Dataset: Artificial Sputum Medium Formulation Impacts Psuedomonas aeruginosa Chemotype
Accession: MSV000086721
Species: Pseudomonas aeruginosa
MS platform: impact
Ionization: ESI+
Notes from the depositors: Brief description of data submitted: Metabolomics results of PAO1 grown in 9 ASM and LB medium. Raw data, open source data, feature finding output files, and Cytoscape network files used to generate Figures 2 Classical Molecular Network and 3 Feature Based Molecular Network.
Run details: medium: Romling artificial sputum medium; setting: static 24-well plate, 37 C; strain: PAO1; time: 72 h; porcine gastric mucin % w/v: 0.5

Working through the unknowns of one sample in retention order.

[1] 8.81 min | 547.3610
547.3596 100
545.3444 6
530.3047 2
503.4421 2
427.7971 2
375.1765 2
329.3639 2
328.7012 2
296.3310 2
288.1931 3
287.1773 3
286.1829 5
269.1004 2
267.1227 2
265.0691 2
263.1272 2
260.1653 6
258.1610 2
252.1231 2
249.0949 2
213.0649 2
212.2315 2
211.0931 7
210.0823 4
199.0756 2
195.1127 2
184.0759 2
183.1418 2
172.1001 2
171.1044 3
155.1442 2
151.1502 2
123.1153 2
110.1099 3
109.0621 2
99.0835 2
Tentative composition C30H52NaO7+. Another ion of the same compound would help confirm this.

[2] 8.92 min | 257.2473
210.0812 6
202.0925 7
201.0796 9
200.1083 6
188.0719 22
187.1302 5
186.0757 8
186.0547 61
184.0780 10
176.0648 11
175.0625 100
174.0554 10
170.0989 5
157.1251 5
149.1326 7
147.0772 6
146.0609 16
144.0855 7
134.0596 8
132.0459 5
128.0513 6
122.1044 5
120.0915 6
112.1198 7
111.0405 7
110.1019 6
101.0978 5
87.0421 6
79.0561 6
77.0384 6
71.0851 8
Tentative composition C16H33O2+. A better scan would help confirm this. Some main peaks are unassigned, so the spectrum may be mixed.

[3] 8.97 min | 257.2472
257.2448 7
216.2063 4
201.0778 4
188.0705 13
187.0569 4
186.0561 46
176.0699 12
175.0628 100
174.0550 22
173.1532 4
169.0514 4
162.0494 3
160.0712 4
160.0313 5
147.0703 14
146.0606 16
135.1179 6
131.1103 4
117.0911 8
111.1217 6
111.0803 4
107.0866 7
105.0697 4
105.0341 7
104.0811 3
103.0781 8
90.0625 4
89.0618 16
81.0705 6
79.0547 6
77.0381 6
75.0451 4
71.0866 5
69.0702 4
Tentative composition C16H33O2+. A better scan would help confirm this. Some main peaks are unassigned, so the spectrum may be mixed.

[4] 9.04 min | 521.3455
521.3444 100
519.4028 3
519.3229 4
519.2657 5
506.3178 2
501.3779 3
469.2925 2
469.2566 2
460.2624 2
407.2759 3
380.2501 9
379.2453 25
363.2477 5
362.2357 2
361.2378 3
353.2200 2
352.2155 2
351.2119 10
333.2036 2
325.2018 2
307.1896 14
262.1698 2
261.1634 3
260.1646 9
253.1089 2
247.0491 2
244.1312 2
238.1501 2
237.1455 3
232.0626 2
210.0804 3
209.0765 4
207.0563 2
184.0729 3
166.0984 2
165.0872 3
Tentative composition C30H49O7+. This spectrum alone may not be enough to confirm it.

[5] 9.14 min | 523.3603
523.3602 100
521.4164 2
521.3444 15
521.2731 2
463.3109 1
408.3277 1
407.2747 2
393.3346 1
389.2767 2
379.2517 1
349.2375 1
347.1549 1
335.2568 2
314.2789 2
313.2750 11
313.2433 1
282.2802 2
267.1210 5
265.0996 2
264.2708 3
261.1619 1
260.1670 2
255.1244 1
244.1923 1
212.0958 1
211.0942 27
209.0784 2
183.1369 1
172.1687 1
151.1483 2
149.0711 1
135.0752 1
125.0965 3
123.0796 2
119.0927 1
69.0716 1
Tentative composition C28H52NaO7+.
Assigned peaks: 523.3602 C28H52NaO7+ (precursor); 407.2747 C22H40NaO5+; 313.2750 C19H37O3+; 211.0942 C9H16NaO4+; 209.0784 C9H14NaO4+; 151.1483 C11H19+; 125.0965 C8H13O+; 123.0796 C8H11O+

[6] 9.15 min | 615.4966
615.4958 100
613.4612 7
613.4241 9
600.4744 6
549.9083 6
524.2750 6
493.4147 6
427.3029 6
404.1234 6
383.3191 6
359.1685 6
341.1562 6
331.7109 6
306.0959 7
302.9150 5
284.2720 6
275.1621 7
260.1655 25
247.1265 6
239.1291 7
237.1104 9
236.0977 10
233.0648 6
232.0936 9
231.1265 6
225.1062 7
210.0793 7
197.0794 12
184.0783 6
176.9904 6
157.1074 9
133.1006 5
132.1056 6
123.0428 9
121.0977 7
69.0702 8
By mass alone: 157.1074 C6H13N4O+, 133.1006 C10H13+, 69.0702 C5H9+.

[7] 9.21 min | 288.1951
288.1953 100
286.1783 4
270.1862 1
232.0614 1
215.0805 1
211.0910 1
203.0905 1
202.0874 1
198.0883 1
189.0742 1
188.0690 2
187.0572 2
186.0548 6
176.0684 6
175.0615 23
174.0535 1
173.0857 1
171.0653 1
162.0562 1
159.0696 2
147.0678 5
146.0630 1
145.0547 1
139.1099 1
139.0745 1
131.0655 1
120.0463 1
Ion formula C18H26NO2+; adduct and structure open. A better scan would help confirm this.
Assigned peaks: 288.1953 C18H26NO2+ (precursor); 175.0615 C10H9NO2+•; 147.0678 C9H9NO+•

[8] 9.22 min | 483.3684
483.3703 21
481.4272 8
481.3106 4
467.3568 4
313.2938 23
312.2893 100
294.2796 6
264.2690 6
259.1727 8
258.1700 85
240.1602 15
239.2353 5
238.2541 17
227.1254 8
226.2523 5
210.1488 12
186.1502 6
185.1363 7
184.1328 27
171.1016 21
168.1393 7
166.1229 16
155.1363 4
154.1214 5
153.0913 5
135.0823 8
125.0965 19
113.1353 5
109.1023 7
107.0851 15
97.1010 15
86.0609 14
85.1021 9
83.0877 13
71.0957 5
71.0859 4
By mass alone: 171.1016 C9H15O3+, 166.1229 C10H16NO+, 125.0965 C8H13O+, 107.0851 C8H11+, 97.1010 C7H13+.
